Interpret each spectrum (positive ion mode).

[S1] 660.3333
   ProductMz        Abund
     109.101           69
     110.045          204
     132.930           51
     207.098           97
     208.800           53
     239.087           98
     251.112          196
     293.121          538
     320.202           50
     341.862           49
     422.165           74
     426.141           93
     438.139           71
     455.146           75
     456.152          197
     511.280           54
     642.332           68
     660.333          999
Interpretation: By mass alone: 109.101 C8H13+. Observed at 4.8 min.

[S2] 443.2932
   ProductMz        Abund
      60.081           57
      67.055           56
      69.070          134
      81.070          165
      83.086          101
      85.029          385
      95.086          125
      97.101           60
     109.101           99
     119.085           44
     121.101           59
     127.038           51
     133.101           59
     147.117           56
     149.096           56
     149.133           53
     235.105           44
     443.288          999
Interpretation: Tentative formulas, best first: C23H43N2O4S+, score 0.24. By mass alone: 149.133 C11H17+, 147.117 C11H15+, 133.101 C10H13+, 121.101 C9H13+, 119.085 C9H11+, 109.101 C8H13+, 97.101 C7H13+, 95.086 C7H11+, 85.029 C4H5O2+, 83.086 C6H11+, 81.070 C6H9+, 69.070 C5H9+, 67.055 C5H7+, 60.081 C3H10N+. Observed at 4.7 min.

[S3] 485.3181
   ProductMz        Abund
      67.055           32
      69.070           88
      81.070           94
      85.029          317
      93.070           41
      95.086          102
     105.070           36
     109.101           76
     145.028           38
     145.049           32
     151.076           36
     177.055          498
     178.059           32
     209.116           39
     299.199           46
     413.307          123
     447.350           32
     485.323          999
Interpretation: By mass alone: 109.101 C8H13+, 105.070 C8H9+, 95.086 C7H11+, 93.070 C7H9+, 85.029 C4H5O2+, 81.070 C6H9+, 69.070 C5H9+, 67.055 C5H7+. Observed at 4.6 min.

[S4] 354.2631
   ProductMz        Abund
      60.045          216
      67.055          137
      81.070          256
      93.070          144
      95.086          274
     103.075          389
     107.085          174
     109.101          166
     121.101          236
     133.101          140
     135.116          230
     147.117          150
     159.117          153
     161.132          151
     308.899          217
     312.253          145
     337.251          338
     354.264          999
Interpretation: Tentative composition C20H36NO4+. Observed at 4.9 min.
Assigned peaks: 67.055 C5H7+; 81.070 C6H9+; 93.070 C7H9+; 95.086 C7H11+; 103.075 C5H11O2+; 107.085 C8H11+; 109.101 C8H13+; 121.101 C9H13+; 133.101 C10H13+; 135.116 C10H15+; 147.117 C11H15+; 159.117 C12H15+ loss of C8H21NO4; 161.132 C12H17+ loss of C8H19NO4; 312.253 C18H34NO3+ loss of C2H2O; 354.264 C20H36NO4+ (precursor)

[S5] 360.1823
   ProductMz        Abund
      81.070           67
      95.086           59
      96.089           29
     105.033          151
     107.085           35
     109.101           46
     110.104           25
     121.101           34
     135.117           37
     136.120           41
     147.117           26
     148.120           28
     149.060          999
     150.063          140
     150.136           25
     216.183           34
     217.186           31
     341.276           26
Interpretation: Tentative composition C20H26NO5+. Observed at 5.0 min.
Assigned peaks: 81.070 C6H9+; 95.086 C7H11+; 105.033 C7H5O+; 109.101 C8H13+; 149.060 C9H9O2+

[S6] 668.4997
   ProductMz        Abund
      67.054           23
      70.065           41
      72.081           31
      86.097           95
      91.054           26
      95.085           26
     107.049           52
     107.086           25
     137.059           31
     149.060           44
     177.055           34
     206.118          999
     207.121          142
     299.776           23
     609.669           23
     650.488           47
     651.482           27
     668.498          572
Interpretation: Tentative formulas, best first: C40H66N3O5+, score 0.34. By mass alone: 107.049 C7H7O+, 86.097 C5H12N+. Observed at 4.2 min.

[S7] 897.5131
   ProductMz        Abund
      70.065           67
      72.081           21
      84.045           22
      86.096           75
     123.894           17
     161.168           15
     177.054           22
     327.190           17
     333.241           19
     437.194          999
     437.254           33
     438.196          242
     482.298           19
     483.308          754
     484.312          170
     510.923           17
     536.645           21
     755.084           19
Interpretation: By mass alone: 86.096 C5H12N+, 70.065 C4H8N+. Observed at 4.8 min.

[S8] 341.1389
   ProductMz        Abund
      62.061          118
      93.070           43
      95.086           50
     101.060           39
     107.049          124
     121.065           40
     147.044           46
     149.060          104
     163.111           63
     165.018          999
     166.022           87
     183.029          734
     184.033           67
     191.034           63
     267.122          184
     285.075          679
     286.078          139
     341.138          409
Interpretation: [M+H]+ of C20H20O5; probably 6-Prenylnaringenin, CC(C)=CCc1c(O)cc2c(c1O)C(=O)CC(c1ccc(O)cc1)O2 or a near isomer. Observed at 4.6 min.
Ranked candidates for C20H20O5 [M+H]+: 8-Prenylnaringenin, CC(C)=CCc1c(O)cc(O)c2c1OC(c1ccc(O)cc1)CC2=O, p=0.30; 6-Prenylnaringenin, CC(C)=CCc1c(O)cc2c(c1O)C(=O)CC(c1ccc(O)cc1)O2, p=0.21; other, p=0.49
Assigned peaks: 93.070 C7H9+; 95.086 C7H11+; 107.049 C7H7O+; 147.044 C9H7O2+ loss of C11H14O3; 149.060 C9H9O2+ loss of C11H12O3; 163.111 C11H15O+ loss of C9H6O4; 165.018 C8H5O4+ loss of C12H16O; 183.029 C8H7O5+ loss of C12H14; 191.034 C10H7O4+ loss of C10H14O; 285.075 C16H13O5+ loss of C4H8; 341.138 C20H21O5+ (precursor)

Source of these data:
Organism or sample type: Mus musculus
Instrument: Q Exactive
Study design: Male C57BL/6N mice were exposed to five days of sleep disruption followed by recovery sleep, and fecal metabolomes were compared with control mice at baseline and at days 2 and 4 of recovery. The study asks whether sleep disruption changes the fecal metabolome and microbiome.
Strain: C57BL/6N
Method: C18 UHPLC, Q Exactive, positive mode
Material: feces
Study: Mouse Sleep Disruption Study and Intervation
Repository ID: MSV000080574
